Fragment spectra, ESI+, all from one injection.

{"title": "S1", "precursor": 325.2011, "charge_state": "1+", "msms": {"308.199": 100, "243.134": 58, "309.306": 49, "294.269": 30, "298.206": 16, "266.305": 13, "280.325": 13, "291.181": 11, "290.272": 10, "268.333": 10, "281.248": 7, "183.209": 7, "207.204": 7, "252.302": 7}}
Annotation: Best ion formula, uncertain: C18H29O5+. This scan alone may not settle the call. Much of the strong signal is not assigned to this ion. RT = 6.5 min

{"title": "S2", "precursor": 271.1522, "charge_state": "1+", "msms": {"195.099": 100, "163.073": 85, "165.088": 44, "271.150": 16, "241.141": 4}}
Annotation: Unassigned. RT = 4.3 min

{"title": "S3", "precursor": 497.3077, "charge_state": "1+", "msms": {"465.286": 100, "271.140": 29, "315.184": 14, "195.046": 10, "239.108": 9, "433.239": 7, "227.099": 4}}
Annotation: No confident match or formula. RT = 4.4 min

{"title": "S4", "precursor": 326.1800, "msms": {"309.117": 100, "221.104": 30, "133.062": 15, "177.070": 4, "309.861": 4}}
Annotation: The ion is C13H28NO8+. This scan alone may not settle the call. Much of the strong signal is not assigned to this ion. RT = 4.0 min

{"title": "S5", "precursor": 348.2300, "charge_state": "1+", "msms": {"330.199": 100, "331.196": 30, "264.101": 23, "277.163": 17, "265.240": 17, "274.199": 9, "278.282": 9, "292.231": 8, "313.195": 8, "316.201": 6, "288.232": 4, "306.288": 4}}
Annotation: Best ion formula, uncertain: C19H30N3O3+. This scan alone may not settle the call. RT = 6.5 min

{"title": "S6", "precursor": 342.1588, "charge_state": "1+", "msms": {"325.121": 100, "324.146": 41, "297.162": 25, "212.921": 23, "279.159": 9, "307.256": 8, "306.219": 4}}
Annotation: Ranked ion formulas (unconfirmed): C13H28NO7S+ 0.11. RT = 2.9 min

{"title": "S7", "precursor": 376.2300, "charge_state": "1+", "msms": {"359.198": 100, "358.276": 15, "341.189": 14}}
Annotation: Best ion formula, uncertain: C18H34NO7+. This scan alone may not settle the call. Much of the strong signal is not assigned to this ion. RT = 5.2 min

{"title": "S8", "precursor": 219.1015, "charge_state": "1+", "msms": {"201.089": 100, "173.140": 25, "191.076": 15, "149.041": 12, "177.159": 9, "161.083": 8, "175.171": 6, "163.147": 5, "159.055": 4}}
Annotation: The ion is C13H15O3+. This scan alone may not settle the call. RT = 6.4 min

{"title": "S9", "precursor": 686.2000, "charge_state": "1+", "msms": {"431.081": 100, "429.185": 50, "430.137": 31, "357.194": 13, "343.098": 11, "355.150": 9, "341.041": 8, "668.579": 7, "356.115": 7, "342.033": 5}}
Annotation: Reads as siloxane background ion. This scan alone may not settle the call. (p = 0.93). RT = 1.5 min

{"title": "S10", "precursor": 208.1699, "charge_state": "1+", "msms": {"208.169": [100, "C13H22NO+ (precursor)"], "180.175": [94, "C12H22N+ (loss of CO)"], "124.112": [30, "C8H14N+ (loss of C5H8O)"], "190.159": [27, "C13H20N+ (loss of H2O)"], "138.128": [19, "C9H16N+ (loss of C4H6O)"], "110.097": [14, "C7H12N+ (loss of C6H10O)"], "107.086": [14, "C8H11+"], "149.096": [12, "C10H13O+ (loss of C3H9N)"], "190.121": 11, "134.104": 11, "163.148": [10, "C12H19+ (loss of CH3NO)"], "96.081": [10, "C6H10N+"], "190.096": 9, "150.099": 9}}
Annotation: The ion is C13H22NO+. This scan alone may not settle the call. (p = 0.90). RT = 5.0 min

{"title": "S11", "precursor": 367.1333, "charge_state": "1+", "msms": {"160.043": [100, "C6H10NO2S+"], "217.064": 46, "335.106": [29, "C16H19N2O4S+ (loss of CH4O)"], "220.043": [18, "C11H10NO2S+"], "234.058": [9, "C12H12NO2S+"], "90.055": [8, "C3H8NO2+"], "208.097": [8, "C11H14NO3+"], "116.071": [8, "C5H10NO2+"], "176.071": [7, "C10H10NO2+"], "114.037": [6, "C5H8NS+"], "317.096": [6, "C16H17N2O3S+ (loss of CH6O2)"], "200.038": [6, "C8H10NO3S+"], "232.064": [5, "C9H14NO4S+"], "203.082": [5, "C11H11N2O2+"]}}
Annotation: [M+H]+ of C17H22N2O5S; a weak lead is COC(=O)C(NC(=O)Cc1ccccc1)C1NC(C(=O)O)C(C)(C)S1 or something close to it. Likely class: Carboxylic acids and derivatives. (p = 0.52). RT = 3.7 min.
Ranked candidates for C17H22N2O5S [M+H]+: COC(=O)C(NC(=O)Cc1ccccc1)C1NC(C(=O)O)C(C)(C)S1 (0.42); none of these (0.58)

{"title": "S12", "precursor": 652.4130, "charge_state": "1+", "msms": {"133.086": [100, "C6H13O3+ (piece *CCOCCOCCO)"], "177.112": [22, "C8H17O4+ (piece *CCOCCOCCOCCO)"], "131.070": [6, "C6H11O3+"]}}
Annotation: Likely HO-PEG14-OH, OCCOCCOCCOCCOCCOCCOCCOCCOCCOCCOCCOCCOCCOCCO (C28H58O15, [M+NH4]+). Likely class: Organooxygen compounds. (p = 0.82). RT = 3.7 min.
Ranked candidates for C28H58O15 [M+NH4]+: HO-PEG14-OH, OCCOCCOCCOCCOCCOCCOCCOCCOCCOCCOCCOCCOCCOCCO (0.82); none of these (0.18)

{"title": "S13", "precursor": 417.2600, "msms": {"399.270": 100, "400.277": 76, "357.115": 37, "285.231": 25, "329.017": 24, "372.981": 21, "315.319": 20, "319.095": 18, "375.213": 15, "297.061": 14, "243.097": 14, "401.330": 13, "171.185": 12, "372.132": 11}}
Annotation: Mass differences fit C3H6 to 375.213. Small ions: 171.185 C10H23N2+. RT = 2.1 min

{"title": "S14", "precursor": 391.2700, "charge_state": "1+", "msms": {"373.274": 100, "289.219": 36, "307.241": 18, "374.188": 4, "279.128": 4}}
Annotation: The ion is C21H35N4O3+. This scan alone may not settle the call. Much of the strong signal is not assigned to this ion. RT = 6.0 min

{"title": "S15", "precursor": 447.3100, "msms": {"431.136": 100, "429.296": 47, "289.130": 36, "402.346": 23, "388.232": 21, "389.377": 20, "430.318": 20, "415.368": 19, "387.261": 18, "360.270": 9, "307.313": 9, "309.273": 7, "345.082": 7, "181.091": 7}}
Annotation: Best ion formula, uncertain: C27H43O5+. Much of the strong signal is not assigned to this ion. RT = 6.6 min

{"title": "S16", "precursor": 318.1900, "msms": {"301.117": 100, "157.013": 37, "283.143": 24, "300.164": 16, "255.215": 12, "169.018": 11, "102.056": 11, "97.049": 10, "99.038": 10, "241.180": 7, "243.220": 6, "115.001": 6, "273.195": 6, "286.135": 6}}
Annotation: Small ions: 102.056 C4H8NO2+. RT = 4.6 min

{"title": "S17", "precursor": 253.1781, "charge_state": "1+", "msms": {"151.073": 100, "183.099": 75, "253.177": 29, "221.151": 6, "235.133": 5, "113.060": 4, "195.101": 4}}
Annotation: Ranked ion formulas (unconfirmed): C13H26NaO3+ 0.12. RT = 5.1 min

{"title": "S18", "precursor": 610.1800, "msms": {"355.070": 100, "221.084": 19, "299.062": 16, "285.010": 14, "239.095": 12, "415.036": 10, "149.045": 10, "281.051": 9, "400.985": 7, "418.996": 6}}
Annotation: Reads as siloxane background ion. This scan alone may not settle the call. (p = 0.93). RT = 2.2 min

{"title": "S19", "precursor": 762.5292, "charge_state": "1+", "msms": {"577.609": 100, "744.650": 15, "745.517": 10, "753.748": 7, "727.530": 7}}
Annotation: The ion is C40H77NO10P+. This scan alone may not settle the call. Much of the strong signal is not assigned to this ion. RT = 3.1 min

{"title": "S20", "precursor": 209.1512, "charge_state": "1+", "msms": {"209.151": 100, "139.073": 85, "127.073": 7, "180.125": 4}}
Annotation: Unassigned. RT = 4.4 min

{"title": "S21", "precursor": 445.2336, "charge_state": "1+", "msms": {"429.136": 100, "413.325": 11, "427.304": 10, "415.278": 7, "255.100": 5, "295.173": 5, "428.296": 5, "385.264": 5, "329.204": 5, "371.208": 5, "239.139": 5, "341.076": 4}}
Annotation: Best ion formula, uncertain: C24H33N2O6+. Another ion of the same compound would help confirm this. Much of the strong signal is not assigned to this ion. RT = 6.5 min

{"title": "S22", "precursor": 221.1200, "msms": {"99.044": [100, "C5H7O2+"], "221.118": [87, "C13H17O3+ (precursor)"], "149.060": [51, "C9H9O2+ (loss of C4H8O)"], "175.112": [15, "C12H15O+ (loss of CH2O2)"], "203.107": [13, "C13H15O2+ (loss of H2O)"], "163.112": [4, "C11H15O+ (loss of C2H2O2)"], "135.080": [4, "C9H11O+ (loss of C4H6O2)"]}}
Annotation: Likely formula C13H16O3 ([M+H]+, ion C13H17O3+). (p = 0.87). RT = 6.4 min

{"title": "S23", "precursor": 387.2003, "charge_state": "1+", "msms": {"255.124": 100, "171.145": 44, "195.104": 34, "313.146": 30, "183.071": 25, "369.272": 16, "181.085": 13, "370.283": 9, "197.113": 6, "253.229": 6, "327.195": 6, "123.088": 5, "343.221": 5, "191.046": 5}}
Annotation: Best ion formula, uncertain: C17H32NaO8+. This scan alone may not settle the call. Much of the strong signal is not assigned to this ion. RT = 3.3 min

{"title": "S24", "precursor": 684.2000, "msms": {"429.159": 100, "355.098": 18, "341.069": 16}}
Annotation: Reads as siloxane background ion. This scan alone may not settle the call. (p = 0.93). RT = 2.3 min

{"title": "S25", "precursor": 235.0969, "charge_state": "1+", "msms": {"188.143": 100, "217.122": 87, "119.049": [71, "C8H7O+"], "235.097": [68, "C13H15O4+ (precursor)"], "216.138": 61, "217.086": [45, "C13H13O3+ (loss of H2O)"], "161.096": [45, "C11H13O+ (loss of C2H2O3)"], "189.091": [44, "C12H13O2+ (loss of CH2O2)"], "189.127": 41, "207.102": [38, "C12H15O3+ (loss of CO)"], "175.112": 35, "193.122": 33, "177.127": 33, "113.060": [31, "C6H9O2+"]}}
Annotation: Likely formula C13H14O4 ([M+H]+, ion C13H15O4+). (p = 0.78). RT = 6.0 min

{"title": "S26", "precursor": 391.2833, "charge_state": "1+", "msms": {"279.193": 100, "149.060": [97, "C9H9O2+"], "113.138": 29, "261.013": 21, "167.081": 15, "373.281": 11, "331.114": 6}}
Annotation: Best ion formula, uncertain: C22H40NaO4+. This scan alone may not settle the call. (p = 0.69). RT = 2.2 min

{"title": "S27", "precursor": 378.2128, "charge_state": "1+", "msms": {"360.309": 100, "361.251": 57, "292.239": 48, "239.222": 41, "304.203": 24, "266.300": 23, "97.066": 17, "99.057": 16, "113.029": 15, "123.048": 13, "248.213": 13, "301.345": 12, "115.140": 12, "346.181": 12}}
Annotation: Small ions: 99.057 C4H7N2O+, 97.066 C6H9O+. RT = 6.5 min

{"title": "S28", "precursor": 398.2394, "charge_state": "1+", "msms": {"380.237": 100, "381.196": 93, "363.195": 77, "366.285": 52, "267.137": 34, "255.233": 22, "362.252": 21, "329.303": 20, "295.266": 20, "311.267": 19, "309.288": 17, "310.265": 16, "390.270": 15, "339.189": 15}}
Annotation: Best ion formula, uncertain: C17H36NO9+. Another ion of the same compound would help confirm this. Much of the strong signal is not assigned to this ion. RT = 4.5 min

{"title": "S29", "precursor": 263.1300, "msms": {"149.060": [100, "C9H9O2+"], "263.128": [30, "C15H19O4+ (precursor)"], "189.091": [26, "C12H13O2+ (loss of C3H6O2)"], "235.133": [12, "C14H19O3+ (loss of CO)"], "217.123": [8, "C14H17O2+ (loss of CH2O2)"], "189.128": [8, "C13H17O+ (loss of C2H2O3)"], "113.060": [7, "C6H9O2+"], "201.128": [7, "C14H17O+ (loss of CH2O3)"], "175.112": [6, "C12H15O+ (loss of C3H4O3)"], "245.118": [6, "C15H17O3+ (loss of H2O)"], "203.107": [5, "C13H15O2+ (loss of C2H4O2)"], "245.154": 5, "177.091": [5, "C11H13O2+ (loss of C4H6O2)"], "121.029": [5, "C7H5O2+"]}}
Annotation: Likely formula C15H18O4 ([M+H]+, ion C15H19O4+). (p = 0.70). RT = 6.7 min

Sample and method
Organism: Homo sapiens
Acquired on: LTQ Orbitrap Velos
Preparation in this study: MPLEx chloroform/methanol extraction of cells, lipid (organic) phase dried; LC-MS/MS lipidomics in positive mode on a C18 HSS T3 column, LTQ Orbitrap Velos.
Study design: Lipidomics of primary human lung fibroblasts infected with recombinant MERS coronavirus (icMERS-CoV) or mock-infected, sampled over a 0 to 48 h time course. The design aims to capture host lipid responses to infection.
Sample: time: 12 h; method: lipidomics LC-MS/MS, HSST3 column, positive mode; treatment: icMERS-CoV infection; material: primary lung fibroblasts
Study: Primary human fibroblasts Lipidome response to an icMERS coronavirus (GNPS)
